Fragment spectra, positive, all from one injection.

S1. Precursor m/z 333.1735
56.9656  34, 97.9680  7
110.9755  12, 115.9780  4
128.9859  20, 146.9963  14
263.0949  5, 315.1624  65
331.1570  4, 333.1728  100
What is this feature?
Reads as calcium adduct ion (CaC18H29O3+). Confidence 0.52. Collision energy 27.5.

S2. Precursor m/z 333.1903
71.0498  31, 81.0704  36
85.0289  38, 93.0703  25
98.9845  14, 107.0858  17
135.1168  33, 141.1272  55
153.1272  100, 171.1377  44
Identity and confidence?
Ion C16H29O7+, likely [M+H]+ of C16H28O7; structure open. Confidence 0.86. Collision energy 27.5.
Annotated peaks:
  m/z 171.1377 C10H19O2+
  m/z 153.1272 C10H17O+
  m/z 141.1272 C9H17O+
  m/z 135.1168 C10H15+
  m/z 107.0858 C8H11+
  m/z 93.0703 C7H9+
  m/z 85.0289 C4H5O2+
  m/z 81.0704 C6H9+
  m/z 71.0498 C4H7O+

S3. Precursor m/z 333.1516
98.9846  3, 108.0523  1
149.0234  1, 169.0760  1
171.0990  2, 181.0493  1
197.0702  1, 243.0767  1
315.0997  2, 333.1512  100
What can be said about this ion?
Mass differences fit C6H10O5 to 171.0990. No confident formula. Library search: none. Collision energy 27.5.

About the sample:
Source given for the study: Clematis chinensis
Mass spectrometer: Q Exactive
Dataset: Reference metabolome of Clematis chinensis, several tissues, redundant spectra removed
